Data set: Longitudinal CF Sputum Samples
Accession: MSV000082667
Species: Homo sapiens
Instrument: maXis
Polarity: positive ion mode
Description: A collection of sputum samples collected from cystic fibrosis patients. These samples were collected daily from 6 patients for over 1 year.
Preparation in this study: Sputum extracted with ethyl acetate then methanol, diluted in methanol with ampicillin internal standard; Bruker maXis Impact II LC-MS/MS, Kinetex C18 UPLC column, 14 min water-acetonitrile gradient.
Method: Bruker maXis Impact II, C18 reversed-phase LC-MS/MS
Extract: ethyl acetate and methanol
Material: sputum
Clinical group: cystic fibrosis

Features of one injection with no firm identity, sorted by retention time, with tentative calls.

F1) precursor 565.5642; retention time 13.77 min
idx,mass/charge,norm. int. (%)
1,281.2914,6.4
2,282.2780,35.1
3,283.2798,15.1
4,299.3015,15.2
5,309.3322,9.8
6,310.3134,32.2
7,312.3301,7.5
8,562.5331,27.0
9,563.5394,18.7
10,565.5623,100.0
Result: Tentative composition C36H73N2O2+.

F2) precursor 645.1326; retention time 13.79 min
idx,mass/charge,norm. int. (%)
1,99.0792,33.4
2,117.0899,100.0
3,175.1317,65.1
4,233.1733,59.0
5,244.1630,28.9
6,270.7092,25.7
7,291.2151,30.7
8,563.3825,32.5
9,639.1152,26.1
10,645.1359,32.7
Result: No formula scored well. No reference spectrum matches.

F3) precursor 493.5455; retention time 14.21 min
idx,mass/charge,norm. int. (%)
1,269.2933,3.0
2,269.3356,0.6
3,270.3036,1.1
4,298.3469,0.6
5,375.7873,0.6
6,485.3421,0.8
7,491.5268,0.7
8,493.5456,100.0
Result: Tentative formulas, best first: C33H69N2+ (65% of fragment height). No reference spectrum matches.

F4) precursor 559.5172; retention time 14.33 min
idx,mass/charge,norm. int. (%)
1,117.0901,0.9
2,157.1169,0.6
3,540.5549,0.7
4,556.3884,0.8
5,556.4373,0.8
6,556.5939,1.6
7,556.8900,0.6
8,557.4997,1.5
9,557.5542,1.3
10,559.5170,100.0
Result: Composition C34H68N2NaO2+; not identified further. Another ion of the same compound would help confirm this.

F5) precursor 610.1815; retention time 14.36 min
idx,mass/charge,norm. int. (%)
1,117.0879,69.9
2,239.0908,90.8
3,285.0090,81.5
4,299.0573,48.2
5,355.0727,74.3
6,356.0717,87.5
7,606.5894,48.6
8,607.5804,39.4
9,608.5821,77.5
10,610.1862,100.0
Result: Reads as siloxane background ion. A better scan would help confirm this.

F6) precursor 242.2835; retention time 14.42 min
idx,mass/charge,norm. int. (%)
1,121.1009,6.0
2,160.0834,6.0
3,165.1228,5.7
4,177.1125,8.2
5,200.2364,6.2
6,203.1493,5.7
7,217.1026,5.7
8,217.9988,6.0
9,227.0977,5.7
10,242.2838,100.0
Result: Composition C16H36N+; not identified further. A better scan would help confirm this.
